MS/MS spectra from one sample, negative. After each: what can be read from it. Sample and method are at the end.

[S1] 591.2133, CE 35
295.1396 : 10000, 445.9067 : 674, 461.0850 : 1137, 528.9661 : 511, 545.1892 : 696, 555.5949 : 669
Ranked ion formulas (unconfirmed): C22H39O18- (score 0.42, explains 22%). It comes off at 1286 s.

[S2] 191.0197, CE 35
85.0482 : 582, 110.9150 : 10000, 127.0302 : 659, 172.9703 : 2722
Likely inorganic or metal-containing ion. A better scan would help confirm this. The spectrum may be mixed. It comes off at 1289 s.

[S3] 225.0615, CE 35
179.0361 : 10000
Tentative composition C7H13O8-. Much of the strong signal is not assigned to this ion. It comes off at 1291 s.

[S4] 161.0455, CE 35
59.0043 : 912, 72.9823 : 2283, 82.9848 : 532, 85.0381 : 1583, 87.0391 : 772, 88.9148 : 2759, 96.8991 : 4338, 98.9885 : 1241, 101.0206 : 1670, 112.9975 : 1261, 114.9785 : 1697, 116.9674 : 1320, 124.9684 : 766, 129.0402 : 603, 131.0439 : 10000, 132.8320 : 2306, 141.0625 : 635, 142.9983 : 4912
Tentative composition C6H9O5-. A better scan would help confirm this. Much of the strong signal is not assigned to this ion. It comes off at 1293 s.

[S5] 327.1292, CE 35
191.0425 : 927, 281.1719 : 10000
Tentative composition C12H23O10-. A better scan would help confirm this. Much of the strong signal is not assigned to this ion. It comes off at 1298 s.

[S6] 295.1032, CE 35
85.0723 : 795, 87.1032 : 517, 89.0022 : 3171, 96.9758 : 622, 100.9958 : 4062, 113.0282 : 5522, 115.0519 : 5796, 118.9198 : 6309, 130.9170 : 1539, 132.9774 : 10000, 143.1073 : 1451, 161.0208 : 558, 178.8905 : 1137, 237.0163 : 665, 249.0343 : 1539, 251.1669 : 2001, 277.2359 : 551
Tentative composition C11H19O9-. Much of the strong signal is not assigned to this ion. It comes off at 1307 s.

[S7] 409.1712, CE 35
179.0763 : 730, 275.2059 : 579, 309.0228 : 1002, 363.1649 : 10000 "C16H27O9- loss of CH2O2", 365.0816 : 578, 378.9778 : 624, 391.1122 : 573
Tentative composition C17H29O11-. It comes off at 1309 s.

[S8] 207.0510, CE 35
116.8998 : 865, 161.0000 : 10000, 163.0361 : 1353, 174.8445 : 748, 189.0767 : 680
Composition C7H11O7-; not identified further. A better scan would help confirm this. Much of the strong signal is not assigned to this ion. It comes off at 1314 s.

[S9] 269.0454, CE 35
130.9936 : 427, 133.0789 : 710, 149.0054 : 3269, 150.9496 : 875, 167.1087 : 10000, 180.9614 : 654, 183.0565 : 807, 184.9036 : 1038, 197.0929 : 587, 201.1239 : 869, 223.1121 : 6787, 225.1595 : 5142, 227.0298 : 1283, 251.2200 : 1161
Tentative composition C15H9O5-. Much of the strong signal is not assigned to this ion. The spectrum may be mixed. It comes off at 1315 s.

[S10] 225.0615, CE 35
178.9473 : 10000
Tentative composition C7H13O8-. Much of the strong signal is not assigned to this ion. It comes off at 1330 s.

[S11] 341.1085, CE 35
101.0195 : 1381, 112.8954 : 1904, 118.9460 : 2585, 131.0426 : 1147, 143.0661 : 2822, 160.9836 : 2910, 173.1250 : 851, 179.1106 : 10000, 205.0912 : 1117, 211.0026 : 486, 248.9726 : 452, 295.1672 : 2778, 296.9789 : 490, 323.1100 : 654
Tentative composition C12H21O11-. Much of the strong signal is not assigned to this ion. It comes off at 1342 s.

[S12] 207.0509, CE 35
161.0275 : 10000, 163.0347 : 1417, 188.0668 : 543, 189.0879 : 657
Tentative composition C7H11O7-. A better scan would help confirm this. Much of the strong signal is not assigned to this ion. It comes off at 1349 s.

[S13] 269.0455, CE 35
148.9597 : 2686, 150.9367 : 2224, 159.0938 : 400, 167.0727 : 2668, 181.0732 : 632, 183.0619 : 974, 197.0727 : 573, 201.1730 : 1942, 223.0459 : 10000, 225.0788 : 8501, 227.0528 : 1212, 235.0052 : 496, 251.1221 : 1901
Tentative composition C15H9O5-. Much of the strong signal is not assigned to this ion. It comes off at 1349 s.

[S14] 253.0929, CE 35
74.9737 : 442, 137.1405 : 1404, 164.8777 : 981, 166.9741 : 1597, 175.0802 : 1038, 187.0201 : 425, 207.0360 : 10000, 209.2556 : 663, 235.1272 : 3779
Tentative composition C9H17O8-. A better scan would help confirm this. Much of the strong signal is not assigned to this ion. It comes off at 1357 s.

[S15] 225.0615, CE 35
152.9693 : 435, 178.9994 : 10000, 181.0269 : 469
Tentative composition C7H13O8-. A better scan would help confirm this. Much of the strong signal is not assigned to this ion. It comes off at 1362 s.

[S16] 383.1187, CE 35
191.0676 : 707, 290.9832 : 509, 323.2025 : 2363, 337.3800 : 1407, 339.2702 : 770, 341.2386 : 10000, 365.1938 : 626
Tentative composition C14H23O12-. Another ion of the same compound would help confirm this. Much of the strong signal is not assigned to this ion. It comes off at 1363 s.

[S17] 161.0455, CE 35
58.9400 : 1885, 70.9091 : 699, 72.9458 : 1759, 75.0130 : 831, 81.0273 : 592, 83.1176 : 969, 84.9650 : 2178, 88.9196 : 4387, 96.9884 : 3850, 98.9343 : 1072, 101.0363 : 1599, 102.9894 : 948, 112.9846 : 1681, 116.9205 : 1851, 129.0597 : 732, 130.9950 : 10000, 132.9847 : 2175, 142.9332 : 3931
Tentative composition C6H9O5-. Much of the strong signal is not assigned to this ion. It comes off at 1366 s.

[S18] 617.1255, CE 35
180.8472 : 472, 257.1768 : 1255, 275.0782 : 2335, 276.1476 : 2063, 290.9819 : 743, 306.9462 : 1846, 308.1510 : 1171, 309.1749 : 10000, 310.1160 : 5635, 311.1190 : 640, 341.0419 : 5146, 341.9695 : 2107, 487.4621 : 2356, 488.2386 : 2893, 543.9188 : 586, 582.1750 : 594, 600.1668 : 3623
Ranked ion formulas (unconfirmed): C19H31N4O15P2- (score 0.77, explains 68%). If right, neutral C19H32N4O15P2, [M-H]-. If C19H31N4O15P2-: fragment formulas: 310.1160 C10H21N3O6P-, 276.1476 C11H23N3O3P-. It comes off at 1378 s.

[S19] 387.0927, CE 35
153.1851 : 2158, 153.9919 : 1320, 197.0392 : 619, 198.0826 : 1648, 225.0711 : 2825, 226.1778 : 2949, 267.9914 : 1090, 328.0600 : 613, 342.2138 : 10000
Tentative composition C16H19O11-. A better scan would help confirm this. Much of the strong signal is not assigned to this ion. The spectrum may be mixed. It comes off at 1379 s.

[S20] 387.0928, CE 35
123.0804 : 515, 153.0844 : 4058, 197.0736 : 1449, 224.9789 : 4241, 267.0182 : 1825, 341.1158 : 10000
Tentative composition C16H19O11-. A better scan would help confirm this. Much of the strong signal is not assigned to this ion. The spectrum may be mixed. It comes off at 1384 s.

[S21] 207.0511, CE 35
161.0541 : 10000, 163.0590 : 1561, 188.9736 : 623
Tentative composition C7H11O7-. Another ion of the same compound would help confirm this. Much of the strong signal is not assigned to this ion. It comes off at 1385 s.

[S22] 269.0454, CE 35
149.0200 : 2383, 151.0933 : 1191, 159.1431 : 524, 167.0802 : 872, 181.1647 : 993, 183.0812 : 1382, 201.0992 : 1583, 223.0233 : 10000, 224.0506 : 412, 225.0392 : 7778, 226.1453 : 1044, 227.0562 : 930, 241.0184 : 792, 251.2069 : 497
Composition C15H9O5-; not identified further. A better scan would help confirm this. Much of the strong signal is not assigned to this ion. It comes off at 1388 s.

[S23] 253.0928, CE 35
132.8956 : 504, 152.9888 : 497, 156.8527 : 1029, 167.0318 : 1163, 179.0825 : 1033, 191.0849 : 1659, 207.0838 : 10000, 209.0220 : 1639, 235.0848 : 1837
Tentative composition C9H17O8-. A better scan would help confirm this. It comes off at 1394 s.

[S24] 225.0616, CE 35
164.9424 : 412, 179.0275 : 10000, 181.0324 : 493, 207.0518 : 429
Tentative composition C7H13O8-. A better scan would help confirm this. Much of the strong signal is not assigned to this ion. It comes off at 1397 s.

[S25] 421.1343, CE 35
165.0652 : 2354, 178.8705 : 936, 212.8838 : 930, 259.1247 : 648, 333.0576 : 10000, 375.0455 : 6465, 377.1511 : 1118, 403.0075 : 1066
Tentative composition C17H25O12-. A better scan would help confirm this. Much of the strong signal is not assigned to this ion. It comes off at 1399 s.

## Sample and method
Listed for the study as a whole: Petroselinum crispum, blank sample
Instrument: LTQ-FT (Thermo Fisher Scientific)
Sample: organism: Petroselinum crispum; tissue: shoot; cultivar: Paramount; treatment: greenhouse grown, 15N labeled
Dataset: LC-MS analysis of parsley
